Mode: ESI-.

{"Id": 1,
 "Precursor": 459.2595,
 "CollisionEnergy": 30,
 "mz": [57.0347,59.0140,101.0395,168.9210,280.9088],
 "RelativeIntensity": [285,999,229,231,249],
 "label": ["C3H5O-","C2H3O2-","C8H5-","",""]}
Assignment: Best ion formula, uncertain: C23H39O9-. This scan alone may not settle the call. Estimated probability 0.89. The spectrum may be mixed. It comes off at 633 s.

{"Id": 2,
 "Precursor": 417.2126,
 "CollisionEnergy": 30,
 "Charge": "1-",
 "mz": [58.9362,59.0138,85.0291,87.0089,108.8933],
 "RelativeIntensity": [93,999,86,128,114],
 "label": ["","C2H3O2-","C4H5O2-","C3H3O3-",""]}
Assignment: Composition C20H33O9-; not identified further. This scan alone may not settle the call. Estimated probability 0.95. The spectrum may be mixed. It comes off at 634 s.

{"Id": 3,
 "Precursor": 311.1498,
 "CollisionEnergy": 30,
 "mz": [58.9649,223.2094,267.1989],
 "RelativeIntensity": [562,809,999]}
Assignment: Best ion formula, uncertain: C16H23O6-. This ion alone may not settle the call. The spectrum may be mixed. It comes off at 629 s.

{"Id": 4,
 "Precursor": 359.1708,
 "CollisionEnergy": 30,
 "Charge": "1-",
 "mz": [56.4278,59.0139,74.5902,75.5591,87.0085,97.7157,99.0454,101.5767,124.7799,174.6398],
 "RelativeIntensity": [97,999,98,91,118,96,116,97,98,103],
 "label": ["","C2H3O2-","","","C3H3O3-","","C5H7O2-","","",""]}
Assignment: Composition C17H27O8-; not identified further. Estimated probability 0.97. The spectrum may be mixed. It comes off at 632 s.

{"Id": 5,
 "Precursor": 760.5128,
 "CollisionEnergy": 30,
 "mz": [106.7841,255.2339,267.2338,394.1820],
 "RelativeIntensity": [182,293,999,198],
 "label": ["","","C17H31O2-",""]}
Assignment: Composition C40H75NO10P-; not identified further. Likely class: Glycerophospholipids. Estimated probability 0.94. It comes off at 634 s.

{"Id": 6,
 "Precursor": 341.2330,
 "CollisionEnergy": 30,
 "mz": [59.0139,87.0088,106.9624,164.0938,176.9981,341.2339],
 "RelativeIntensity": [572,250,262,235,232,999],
 "label": ["C2H3O2-","C3H3O3-","","","","C19H33O5- (precursor)"]}
Assignment: Best ion formula, uncertain: C19H33O5-. Estimated probability 0.85. The spectrum may be mixed. It comes off at 633 s.

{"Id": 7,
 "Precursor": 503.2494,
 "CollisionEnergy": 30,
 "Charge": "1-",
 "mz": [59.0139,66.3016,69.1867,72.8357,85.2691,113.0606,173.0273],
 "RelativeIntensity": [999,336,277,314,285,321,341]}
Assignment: Best ion formula, uncertain: C24H39O11-. This ion alone may not settle the call. Some main peaks are unassigned, so the spectrum may be mixed. The spectrum may be mixed. It comes off at 633 s.

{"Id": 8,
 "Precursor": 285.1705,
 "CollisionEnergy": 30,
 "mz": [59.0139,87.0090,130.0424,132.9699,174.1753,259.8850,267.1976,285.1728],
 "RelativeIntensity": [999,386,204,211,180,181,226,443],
 "label": ["C2H3O2-","C3H3O3-","C9H6O-•","","","","","C15H25O5- (precursor)"]}
Assignment: Best ion formula, uncertain: C15H25O5-. Estimated probability 0.62. The spectrum may be mixed. It comes off at 630 s.

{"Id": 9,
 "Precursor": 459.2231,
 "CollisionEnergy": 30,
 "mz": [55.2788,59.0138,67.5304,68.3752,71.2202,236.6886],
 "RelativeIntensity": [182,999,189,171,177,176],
 "label": ["","C2H3O2-","","","",""]}
Assignment: Composition C22H35O10-; not identified further. This scan alone may not settle the call. Estimated probability 0.91. The spectrum may be mixed. It comes off at 628 s.

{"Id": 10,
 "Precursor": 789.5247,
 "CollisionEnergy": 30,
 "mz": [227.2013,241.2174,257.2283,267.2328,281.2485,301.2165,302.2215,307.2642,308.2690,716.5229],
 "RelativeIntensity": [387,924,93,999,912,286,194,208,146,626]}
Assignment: Probably PE 40:7, C45H76NO8P, as [M-H]-. The selected precursor is its M+1 isotope peak. Estimated probability 0.86. It comes off at 634 s.

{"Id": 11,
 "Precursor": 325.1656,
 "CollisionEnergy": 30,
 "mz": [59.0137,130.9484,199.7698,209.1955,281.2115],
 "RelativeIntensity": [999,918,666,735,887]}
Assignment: Best ion formula, uncertain: C17H25O6-. This ion alone may not settle the call. The spectrum may be mixed. It comes off at 633 s.

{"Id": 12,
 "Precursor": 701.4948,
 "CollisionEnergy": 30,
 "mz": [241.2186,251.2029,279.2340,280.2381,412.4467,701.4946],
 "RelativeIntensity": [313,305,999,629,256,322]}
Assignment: Composition C38H71NO8P-; not identified further. The selected precursor is its M+1 isotope peak. It comes off at 630 s.

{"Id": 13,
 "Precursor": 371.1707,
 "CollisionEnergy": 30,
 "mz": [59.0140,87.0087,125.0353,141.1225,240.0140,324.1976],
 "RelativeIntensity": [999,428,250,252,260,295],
 "label": ["C2H3O2-","C3H3O3-","","","",""]}
Assignment: Composition C18H27O8-; not identified further. This scan alone may not settle the call. Estimated probability 0.97. The spectrum may be mixed. It comes off at 632 s.

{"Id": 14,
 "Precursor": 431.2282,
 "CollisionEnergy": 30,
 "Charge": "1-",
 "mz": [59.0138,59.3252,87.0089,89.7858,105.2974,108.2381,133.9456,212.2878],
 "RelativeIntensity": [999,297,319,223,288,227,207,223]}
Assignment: Best ion formula, uncertain: C21H35O9-. Some main peaks are unassigned, so the spectrum may be mixed. The spectrum may be mixed. It comes off at 634 s.

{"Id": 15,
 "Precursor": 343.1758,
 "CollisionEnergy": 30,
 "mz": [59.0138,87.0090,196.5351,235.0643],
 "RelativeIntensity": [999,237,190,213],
 "label": ["C2H3O2-","C3H3O3-","",""]}
Assignment: Composition C17H27O7-; not identified further. Estimated probability 0.94. The spectrum may be mixed. It comes off at 634 s.

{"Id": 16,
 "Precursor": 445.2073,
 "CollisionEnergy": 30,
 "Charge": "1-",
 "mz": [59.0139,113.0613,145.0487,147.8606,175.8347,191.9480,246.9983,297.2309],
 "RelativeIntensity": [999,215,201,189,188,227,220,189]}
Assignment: Best ion formula, uncertain: C21H33O10-. This scan alone may not settle the call. Some main peaks are unassigned, so the spectrum may be mixed. The spectrum may be mixed. It comes off at 628 s.

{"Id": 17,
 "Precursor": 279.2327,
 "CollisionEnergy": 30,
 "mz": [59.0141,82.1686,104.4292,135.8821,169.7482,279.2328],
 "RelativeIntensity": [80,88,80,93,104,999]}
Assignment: Best ion formula, uncertain: C18H31O2-. This ion alone may not settle the call. It comes off at 629 s.

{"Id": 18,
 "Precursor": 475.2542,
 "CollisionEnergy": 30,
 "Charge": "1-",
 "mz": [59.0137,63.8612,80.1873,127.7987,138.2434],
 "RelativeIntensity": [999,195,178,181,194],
 "label": ["C2H3O2-","","","",""]}
Assignment: Best ion formula, uncertain: C23H39O10-. This scan alone may not settle the call. Estimated probability 0.83. The spectrum may be mixed. It comes off at 631 s.

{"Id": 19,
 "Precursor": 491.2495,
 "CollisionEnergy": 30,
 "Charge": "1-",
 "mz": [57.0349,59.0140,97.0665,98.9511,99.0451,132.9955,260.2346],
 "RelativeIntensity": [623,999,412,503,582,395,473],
 "label": ["C3H5O-","C2H3O2-","C6H9O-","","C5H7O2-","",""]}
Assignment: Composition C23H39O11-; not identified further. This scan alone may not settle the call. Estimated probability 0.91. The spectrum may be mixed. It comes off at 633 s.

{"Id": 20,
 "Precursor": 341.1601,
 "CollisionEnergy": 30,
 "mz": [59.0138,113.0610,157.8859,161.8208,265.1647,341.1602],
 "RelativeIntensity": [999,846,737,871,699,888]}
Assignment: Best ion formula, uncertain: C17H25O7-. The spectrum may be mixed. It comes off at 630 s.

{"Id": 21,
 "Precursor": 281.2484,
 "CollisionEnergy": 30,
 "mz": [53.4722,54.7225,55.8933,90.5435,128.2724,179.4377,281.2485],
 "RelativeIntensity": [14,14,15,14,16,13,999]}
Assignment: Composition C18H33O2-; not identified further. This scan alone may not settle the call. It comes off at 631 s.

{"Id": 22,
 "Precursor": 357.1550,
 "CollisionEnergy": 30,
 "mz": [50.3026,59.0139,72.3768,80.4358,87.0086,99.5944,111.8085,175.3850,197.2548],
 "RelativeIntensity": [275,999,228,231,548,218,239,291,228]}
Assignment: Composition C17H25O8-; not identified further. The spectrum may be mixed. It comes off at 631 s.

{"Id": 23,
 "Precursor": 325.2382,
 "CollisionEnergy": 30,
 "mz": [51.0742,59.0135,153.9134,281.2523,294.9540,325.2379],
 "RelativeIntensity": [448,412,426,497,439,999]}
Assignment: Best ion formula, uncertain: C19H33O4-. The spectrum may be mixed. It comes off at 635 s.

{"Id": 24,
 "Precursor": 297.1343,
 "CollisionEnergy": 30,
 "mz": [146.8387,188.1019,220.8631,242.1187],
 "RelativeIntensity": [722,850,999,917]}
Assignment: Best ion formula, uncertain: C15H21O6-. This scan alone may not settle the call. The spectrum may be mixed. It comes off at 628 s.

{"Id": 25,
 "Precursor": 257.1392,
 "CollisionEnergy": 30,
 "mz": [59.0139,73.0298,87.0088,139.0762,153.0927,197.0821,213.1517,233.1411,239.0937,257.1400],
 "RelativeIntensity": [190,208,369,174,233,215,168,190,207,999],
 "label": ["C2H3O2-","C3H5O2-","C3H3O3-","C8H11O2-","C9H13O2-","C10H13O4- loss of C3H8O","","","","C13H21O5- (precursor)"]}
Assignment: Best ion formula, uncertain: C13H21O5-. Estimated probability 0.80. The spectrum may be mixed. It comes off at 629 s.

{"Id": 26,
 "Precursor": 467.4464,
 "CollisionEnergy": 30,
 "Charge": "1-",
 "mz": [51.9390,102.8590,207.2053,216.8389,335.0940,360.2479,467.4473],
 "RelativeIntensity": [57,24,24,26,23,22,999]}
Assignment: Best ion formula, uncertain: C30H59O3-. This scan alone may not settle the call. It comes off at 630 s.

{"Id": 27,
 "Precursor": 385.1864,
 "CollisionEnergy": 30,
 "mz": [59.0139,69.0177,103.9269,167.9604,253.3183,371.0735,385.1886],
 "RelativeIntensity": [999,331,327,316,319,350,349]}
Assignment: Composition C19H29O8-; not identified further. This scan alone may not settle the call. The spectrum may be mixed. It comes off at 634 s.

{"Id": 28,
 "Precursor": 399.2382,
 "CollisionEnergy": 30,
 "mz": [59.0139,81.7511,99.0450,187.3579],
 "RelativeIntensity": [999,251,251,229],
 "label": ["C2H3O2-","","C5H7O2-",""]}
Assignment: Composition C21H35O7-; not identified further. Estimated probability 0.92. The spectrum may be mixed. It comes off at 630 s.

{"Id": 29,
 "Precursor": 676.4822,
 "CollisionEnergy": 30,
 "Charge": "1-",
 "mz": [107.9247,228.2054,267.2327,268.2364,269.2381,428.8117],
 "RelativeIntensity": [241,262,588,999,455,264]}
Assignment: Best ion formula, uncertain: C36H69NO8P-. The selected precursor is its M+2 isotope peak. It comes off at 633 s.

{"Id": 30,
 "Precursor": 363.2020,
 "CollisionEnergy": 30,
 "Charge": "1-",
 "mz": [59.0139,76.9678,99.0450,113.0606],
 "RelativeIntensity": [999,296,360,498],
 "label": ["C2H3O2-","","C5H7O2-","C6H9O2-"]}
Assignment: Best ion formula, uncertain: C17H31O8-. Estimated probability 0.73. It comes off at 634 s.

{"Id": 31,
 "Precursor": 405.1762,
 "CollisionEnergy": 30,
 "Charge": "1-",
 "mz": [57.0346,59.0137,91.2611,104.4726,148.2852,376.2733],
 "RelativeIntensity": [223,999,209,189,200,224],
 "label": ["C3H5O-","C2H3O2-","","","",""]}
Assignment: Composition C18H29O10-; not identified further. Estimated probability 0.97. The spectrum may be mixed. It comes off at 628 s.

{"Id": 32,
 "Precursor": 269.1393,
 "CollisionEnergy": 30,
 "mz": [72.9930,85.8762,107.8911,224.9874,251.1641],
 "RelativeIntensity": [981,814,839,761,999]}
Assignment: Best ion formula, uncertain: C14H21O5-. This scan alone may not settle the call. The spectrum may be mixed. It comes off at 628 s.

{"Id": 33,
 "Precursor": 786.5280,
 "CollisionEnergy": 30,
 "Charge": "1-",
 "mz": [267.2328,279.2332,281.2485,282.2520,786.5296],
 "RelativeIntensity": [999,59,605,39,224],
 "label": ["C17H31O2-","C18H31O2-","C18H33O2-","","C42H77NO10P- (precursor)"]}
Assignment: Best ion formula, uncertain: C42H77NO10P-. Estimated probability 0.62. It comes off at 634 s.

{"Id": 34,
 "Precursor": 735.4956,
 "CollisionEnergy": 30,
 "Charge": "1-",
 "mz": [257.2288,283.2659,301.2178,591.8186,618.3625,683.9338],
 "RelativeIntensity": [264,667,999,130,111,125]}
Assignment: Best ion formula, uncertain: C42H72O8P-. This scan alone may not settle the call. It comes off at 635 s.

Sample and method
MS platform: Thermo Orbitrap ID-X Tribrid
Study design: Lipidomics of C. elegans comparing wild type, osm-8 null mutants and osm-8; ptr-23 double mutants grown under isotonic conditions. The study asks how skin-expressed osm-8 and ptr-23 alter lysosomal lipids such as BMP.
Sample metadata: method: negative mode lipidomics, C18; run type: pooled QC; chromatography: Reversed phase; Thermo Accucore Vanquish C18+ UHPLC (100 x 2.1mm, 1.5um); material: Worms
Study: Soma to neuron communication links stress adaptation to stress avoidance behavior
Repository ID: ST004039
